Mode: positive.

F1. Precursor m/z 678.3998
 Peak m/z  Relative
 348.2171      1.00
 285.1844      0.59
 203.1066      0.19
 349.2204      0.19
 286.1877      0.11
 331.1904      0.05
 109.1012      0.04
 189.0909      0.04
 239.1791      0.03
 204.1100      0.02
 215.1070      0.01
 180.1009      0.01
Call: Best ion formula, uncertain: C40H56NO8+. Another ion of the same compound would help confirm this. Estimated probability 0.76. Retention 4.5 min.
Assigned peaks: 109.1012: C8H13+ | 203.1066: C13H15O2+ | 285.1844: C19H25O2+ | 331.1904: C20H27O4+ | 348.2171: C20H30NO4+

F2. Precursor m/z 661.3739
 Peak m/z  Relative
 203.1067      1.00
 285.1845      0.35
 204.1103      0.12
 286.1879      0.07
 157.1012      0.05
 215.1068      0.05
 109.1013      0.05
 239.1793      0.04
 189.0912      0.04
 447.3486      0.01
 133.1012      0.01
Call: Best ion formula, uncertain: C40H53O8+. Estimated probability 0.59. Retention 4.6 min.
Structure candidates for C20H26O4 [2M+H]+, most likely first: CC(C(=O)O)c1ccc2c(c1)CCC1C(C)(C(=O)O)CCCC21C: 26% | not listed: 74%
Assigned peaks: 109.1013: C8H13+ | 157.1012: C12H13+ | 203.1067: C13H15O2+ | 215.1068: C14H15O2+ | 239.1793: C18H23+ | 285.1845: C19H25O2+

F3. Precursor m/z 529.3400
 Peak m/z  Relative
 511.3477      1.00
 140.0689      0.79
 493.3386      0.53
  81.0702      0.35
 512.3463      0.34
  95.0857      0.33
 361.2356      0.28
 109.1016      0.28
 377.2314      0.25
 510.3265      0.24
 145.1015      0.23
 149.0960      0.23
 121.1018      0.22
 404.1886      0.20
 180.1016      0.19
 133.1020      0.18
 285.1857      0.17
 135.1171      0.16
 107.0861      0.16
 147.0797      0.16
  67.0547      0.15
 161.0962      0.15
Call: Low-mass fragments fit 145.1015 C11H13+, 135.1171 C10H15+, 133.1020 C10H13+, 121.1018 C9H13+, 109.1016 C8H13+, 107.0861 C8H11+, 95.0857 C7H11+, 81.0702 C6H9+, 67.0547 C5H7+. Retention 4.6 min.

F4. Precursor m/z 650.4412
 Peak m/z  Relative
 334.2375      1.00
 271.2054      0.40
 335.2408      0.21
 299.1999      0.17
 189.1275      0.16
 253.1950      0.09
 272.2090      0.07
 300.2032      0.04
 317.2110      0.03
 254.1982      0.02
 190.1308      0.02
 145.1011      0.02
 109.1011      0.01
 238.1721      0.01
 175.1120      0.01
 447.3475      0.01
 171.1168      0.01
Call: Best ion formula, uncertain: C40H60NO6+. Another ion of the same compound would help confirm this. Estimated probability 0.75. Retention 4.6 min.
Assigned peaks: 189.1275: C13H17O+ | 253.1950: C19H25+ | 271.2054: C19H27O+ | 299.1999: C20H27O2+ | 334.2375: C20H32NO3+

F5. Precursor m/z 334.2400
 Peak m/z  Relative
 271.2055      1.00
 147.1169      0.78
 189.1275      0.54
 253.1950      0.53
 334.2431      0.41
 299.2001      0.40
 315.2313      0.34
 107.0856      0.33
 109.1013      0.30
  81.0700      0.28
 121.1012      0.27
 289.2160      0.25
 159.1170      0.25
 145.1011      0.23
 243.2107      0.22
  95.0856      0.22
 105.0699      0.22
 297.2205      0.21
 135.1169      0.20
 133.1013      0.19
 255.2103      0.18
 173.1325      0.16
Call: Likely formula C20H28O3 ([M+NH4]+, ion C20H32NO3+). Estimated probability 0.83. Retention 4.6 min.
Structure candidates for C20H28O3 [M+NH4]+, most likely first: CC(C)(O)c1ccc2c(c1)CCC1C(C)(C(=O)O)CCCC21C: 11% | Majusanic acid E, CC(CO)c1ccc2c(c1)CCC1C(C)(C(=O)O)CCCC21C: 5% | not listed: 84%
Assigned peaks: 81.0700: C6H9+ | 95.0856: C7H11+ | 105.0699: C8H9+ | 107.0856: C8H11+ | 109.1013: C8H13+ | 121.1012: C9H13+ | 133.1013: C10H13+ | 135.1169: C10H15+ (loss of C10H17NO3) | 145.1011: C11H13+ (loss of C9H19NO3) | 147.1169: C11H15+ (loss of C9H17NO3) | 159.1170: C12H15+ (loss of C8H17NO3) | 173.1325: C13H17+ (loss of C7H15NO3) | 189.1275: C13H17O+ (loss of C7H15NO2) | 243.2107: C18H27+ (loss of C2H5NO3) | 253.1950: C19H25+ (loss of CH7NO3) | 255.2103: C19H27+ (loss of CH5NO3) | 271.2055: C19H27O+ (loss of CH5NO2) | 289.2160: C19H29O2+ (loss of CH3NO) | 299.2001: C20H27O2+ (loss of H2O + NH3)

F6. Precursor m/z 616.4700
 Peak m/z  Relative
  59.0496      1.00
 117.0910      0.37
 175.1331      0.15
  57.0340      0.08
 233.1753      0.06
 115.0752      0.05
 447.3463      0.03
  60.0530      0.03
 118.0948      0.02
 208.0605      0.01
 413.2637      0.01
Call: Tentative formulas, best first: C34H67NO6P+, score 0.75. If right, neutral C34H66NO6P, [M+H]+. Assuming C34H67NO6P+: fragments: 175.1331 C9H19O3+, 117.0910 C6H13O2+, 115.0752 C6H11O2+, 59.0496 C3H7O+, 57.0340 C3H5O+. Retention 4.6 min.

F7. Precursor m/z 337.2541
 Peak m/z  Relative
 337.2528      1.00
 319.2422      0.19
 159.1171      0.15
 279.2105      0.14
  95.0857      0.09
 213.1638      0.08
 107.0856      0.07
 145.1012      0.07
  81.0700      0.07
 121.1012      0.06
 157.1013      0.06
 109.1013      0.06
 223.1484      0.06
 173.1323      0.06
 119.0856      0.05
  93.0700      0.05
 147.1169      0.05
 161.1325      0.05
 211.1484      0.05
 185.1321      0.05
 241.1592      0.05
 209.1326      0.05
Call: Best ion formula, uncertain: C24H33O+. A better scan would help confirm this. Estimated probability 0.82. Retention 4.6 min.
Assigned peaks: 81.0700: C6H9+ | 93.0700: C7H9+ | 95.0857: C7H11+ | 107.0856: C8H11+ | 109.1013: C8H13+ | 119.0856: C9H11+ | 121.1012: C9H13+ | 145.1012: C11H13+ (loss of C13H20O) | 147.1169: C11H15+ (loss of C13H18O) | 157.1013: C12H13+ (loss of C12H20O) | 159.1171: C12H15+ (loss of C12H18O) | 161.1325: C12H17+ (loss of C12H16O) | 173.1323: C13H17+ (loss of C11H16O) | 185.1321: C14H17+ (loss of C10H16O) | 209.1326: C16H17+ (loss of C8H16O) | 211.1484: C16H19+ (loss of C8H14O) | 213.1638: C16H21+ (loss of C8H12O) | 223.1484: C17H19+ (loss of C7H14O) | 241.1592: C17H21O+ (loss of C7H12) | 279.2105: C21H27+ (loss of C3H6O) | 319.2422: C24H31+ (loss of H2O) | 337.2528: C24H33O+ (precursor)

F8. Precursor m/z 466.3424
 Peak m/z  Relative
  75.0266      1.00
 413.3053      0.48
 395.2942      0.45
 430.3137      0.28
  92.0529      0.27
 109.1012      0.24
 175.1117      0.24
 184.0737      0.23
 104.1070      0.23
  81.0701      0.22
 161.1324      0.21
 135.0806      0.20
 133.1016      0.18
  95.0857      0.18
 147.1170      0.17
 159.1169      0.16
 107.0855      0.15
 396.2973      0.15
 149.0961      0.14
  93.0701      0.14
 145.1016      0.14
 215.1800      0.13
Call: Low-mass fragments fit 161.1324 C12H17+, 159.1169 C12H15+, 147.1170 C11H15+, 145.1016 C11H13+, 133.1016 C10H13+, 109.1012 C8H13+, 107.0855 C8H11+, 104.1070 C5H14NO+, 95.0857 C7H11+, 93.0701 C7H9+, 81.0701 C6H9+. Commonly read as 104.1070 (choline), though other structures fit. Retention 4.6 min.

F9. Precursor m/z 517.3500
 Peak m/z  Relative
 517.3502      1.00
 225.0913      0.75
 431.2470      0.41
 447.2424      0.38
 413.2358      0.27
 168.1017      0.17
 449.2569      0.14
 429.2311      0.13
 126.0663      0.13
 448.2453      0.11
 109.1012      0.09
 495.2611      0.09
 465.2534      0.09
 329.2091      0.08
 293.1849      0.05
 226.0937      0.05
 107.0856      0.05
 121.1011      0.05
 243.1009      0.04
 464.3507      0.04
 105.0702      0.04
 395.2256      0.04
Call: Ion formula C29H50NaO6+; adduct and structure open. A better scan would help confirm this. Retention 4.6 min.

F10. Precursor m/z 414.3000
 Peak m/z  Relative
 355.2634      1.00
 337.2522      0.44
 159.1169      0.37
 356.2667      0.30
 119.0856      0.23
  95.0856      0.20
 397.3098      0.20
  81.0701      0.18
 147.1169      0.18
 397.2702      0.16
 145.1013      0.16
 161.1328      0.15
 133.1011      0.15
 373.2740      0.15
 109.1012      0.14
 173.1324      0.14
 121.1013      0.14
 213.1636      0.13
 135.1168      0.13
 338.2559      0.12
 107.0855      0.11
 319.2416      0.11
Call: [M+H-2H2O]+ of C26H43NO5; a weak lead is Glycoursodeoxycholic acid, CC(CCC(=O)NCC(=O)O)C1CCC2C3C(O)CC4CC(O)CCC4(C)C3CCC12C or something close to it. Likely class: Steroids and steroid derivatives. A better scan would help confirm this. Estimated probability 0.64. Retention 4.6 min.
Structure candidates, most likely first: Glycoursodeoxycholic acid, CC(CCC(=O)NCC(=O)O)C1CCC2C3C(O)CC4CC(O)CCC4(C)C3CCC12C as [M+H-2H2O]+: 18% | Glycohyodeoxycholic acid, CC(CCC(=O)NCC(=O)O)C1CCC2C3CC(O)C4CC(O)CCC4(C)C3CCC12C as [M+H-2H2O]+: 8% | CC(CCC(=O)O)C1CCC2C3C(O)CC4CC(OC(=O)CN)CCC4(C)C3CCC12C as [M+H-2H2O]+: 6% | CC(CCC(=O)NCC(=O)O)C1CCC2C3CC=C4CC(O)CCC4(C)C3CCC12C as [M+H-H2O]+: 4% | not listed: 64%
Assigned peaks: 81.0701: C6H9+ | 95.0856: C7H11+ | 107.0855: C8H11+ | 109.1012: C8H13+ | 119.0856: C9H11+ | 121.1013: C9H13+ | 133.1011: C10H13+ | 135.1168: C10H15+ | 145.1013: C11H13+ | 147.1169: C11H15+ | 159.1169: C12H15+ | 161.1328: C12H17+ | 173.1324: C13H17+ | 213.1636: C16H21+ | 319.2416: C24H31+ (loss of C2H9NO3) | 337.2522: C24H33O+ (loss of C2H7NO2) | 355.2634: C24H35O2+ (loss of C2H5NO) | 373.2740: C24H37O3+ (loss of C2H3N)

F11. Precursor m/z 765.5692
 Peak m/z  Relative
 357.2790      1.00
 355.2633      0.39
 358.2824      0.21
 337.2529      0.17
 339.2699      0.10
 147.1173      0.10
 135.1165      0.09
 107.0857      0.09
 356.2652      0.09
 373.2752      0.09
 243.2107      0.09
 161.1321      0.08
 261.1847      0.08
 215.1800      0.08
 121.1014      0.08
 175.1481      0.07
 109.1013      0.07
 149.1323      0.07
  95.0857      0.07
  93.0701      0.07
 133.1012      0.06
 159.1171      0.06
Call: [M+H]+ of C48H76O7; a weak lead is CC(CCC(=O)OC1CCC2(C)C(C1)CC(O)C1C2CCC2(C)C(C(C)CCC(=O)O)CCC12)C1CCC2C3C(=O)CC4CC(O)CCC4(C)C3CCC12C or something close to it. Likely class: Steroids and steroid derivatives. A better scan would help confirm this. Estimated probability 0.51. Retention 4.6 min.
Structure candidates, most likely first: CC(CCC(=O)OC1CCC2(C)C(C1)CC(O)C1C2CCC2(C)C(C(C)CCC(=O)O)CCC12)C1CCC2C3C(=O)CC4CC(O)CCC4(C)C3CCC12C as [M+H]+: 22% | CC(CCC(=O)O)C1CCC2C3C(O)CC4CC(OC(=O)CCC(C)C5CCC6C7C(O)CC8CC(O)CCC8(C)C7CC(O)C56C)CCC4(C)C3CCC12C as [M+H-H2O]+: 7% | CC(CCC(=O)OC1CCC2(C)C(CCC3C2CC(O)C2(C)C(C(C)CCC(=O)O)CCC32)C1)C1CCC2C3CCC4CC(O)CCC4(C)C3CC(=O)C12C as [M+H]+: 4% | not listed: 67%
Assigned peaks: 93.0701: C7H9+ | 95.0857: C7H11+ | 107.0857: C8H11+ | 109.1013: C8H13+ | 121.1014: C9H13+ | 133.1012: C10H13+ | 135.1165: C10H15+ | 147.1173: C11H15+ | 149.1323: C11H17+ | 159.1171: C12H15+ | 161.1321: C12H17+ | 175.1481: C13H19+ | 215.1800: C16H23+ | 243.2107: C18H27+ | 261.1847: C17H25O2+ | 337.2529: C24H33O+ | 339.2699: C24H35O+ | 355.2633: C24H35O2+ | 357.2790: C24H37O2+ | 373.2752: C24H37O3+

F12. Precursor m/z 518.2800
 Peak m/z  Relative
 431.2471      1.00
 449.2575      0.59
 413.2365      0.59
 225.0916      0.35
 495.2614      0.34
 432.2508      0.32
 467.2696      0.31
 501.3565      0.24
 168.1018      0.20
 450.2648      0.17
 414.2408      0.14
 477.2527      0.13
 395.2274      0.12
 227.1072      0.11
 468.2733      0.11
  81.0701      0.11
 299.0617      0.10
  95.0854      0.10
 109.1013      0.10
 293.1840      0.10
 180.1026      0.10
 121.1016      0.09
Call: Low-mass fragments fit 121.1016 C9H13+, 109.1013 C8H13+, 95.0854 C7H11+, 81.0701 C6H9+. Retention 4.7 min.

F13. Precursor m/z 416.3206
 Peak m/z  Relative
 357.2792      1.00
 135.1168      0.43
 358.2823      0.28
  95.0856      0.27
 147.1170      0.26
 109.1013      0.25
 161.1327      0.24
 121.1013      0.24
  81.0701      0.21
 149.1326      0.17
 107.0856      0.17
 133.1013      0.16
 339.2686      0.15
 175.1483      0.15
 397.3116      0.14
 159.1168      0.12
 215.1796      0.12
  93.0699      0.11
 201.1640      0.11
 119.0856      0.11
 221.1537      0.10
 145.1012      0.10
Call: Low-mass fragments fit 161.1327 C12H17+, 159.1168 C12H15+, 149.1326 C11H17+, 147.1170 C11H15+, 145.1012 C11H13+, 135.1168 C10H15+, 133.1013 C10H13+, 121.1013 C9H13+, 119.0856 C9H11+, 109.1013 C8H13+, 107.0856 C8H11+, 95.0856 C7H11+, 93.0699 C7H9+, 81.0701 C6H9+. Retention 4.7 min.

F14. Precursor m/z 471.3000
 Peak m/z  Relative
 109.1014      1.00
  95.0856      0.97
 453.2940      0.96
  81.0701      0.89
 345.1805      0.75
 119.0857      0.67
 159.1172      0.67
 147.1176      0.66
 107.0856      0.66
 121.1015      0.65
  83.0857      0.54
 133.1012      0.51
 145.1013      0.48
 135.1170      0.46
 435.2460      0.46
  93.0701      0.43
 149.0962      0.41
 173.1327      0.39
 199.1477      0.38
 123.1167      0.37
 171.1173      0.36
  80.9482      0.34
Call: Low-mass fragments fit 173.1327 C13H17+, 171.1173 C13H15+, 159.1172 C12H15+, 147.1176 C11H15+, 145.1013 C11H13+, 135.1170 C10H15+, 133.1012 C10H13+, 123.1167 C9H15+, 121.1015 C9H13+, 119.0857 C9H11+, 109.1014 C8H13+, 107.0856 C8H11+, 95.0856 C7H11+, 93.0701 C7H9+, 83.0857 C6H11+, 81.0701 C6H9+. Retention 4.7 min.

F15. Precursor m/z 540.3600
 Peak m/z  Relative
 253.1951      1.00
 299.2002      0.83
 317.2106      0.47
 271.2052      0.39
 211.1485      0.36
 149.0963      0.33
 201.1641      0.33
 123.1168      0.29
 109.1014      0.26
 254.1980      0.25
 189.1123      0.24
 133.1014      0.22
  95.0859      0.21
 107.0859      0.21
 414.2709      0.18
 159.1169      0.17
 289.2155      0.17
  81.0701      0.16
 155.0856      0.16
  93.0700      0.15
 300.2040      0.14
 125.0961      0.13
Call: Low-mass fragments fit 159.1169 C12H15+, 155.0856 C12H11+, 133.1014 C10H13+, 123.1168 C9H15+, 109.1014 C8H13+, 107.0859 C8H11+, 95.0859 C7H11+, 93.0700 C7H9+, 81.0701 C6H9+. Retention 4.7 min.

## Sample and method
Sample origin: Rattus norvegicus
MS platform: Q Exactive
Preparation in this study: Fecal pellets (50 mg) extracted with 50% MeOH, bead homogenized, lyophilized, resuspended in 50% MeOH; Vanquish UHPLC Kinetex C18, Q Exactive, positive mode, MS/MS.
Run details: material: feces
Project: ONR RatStudy
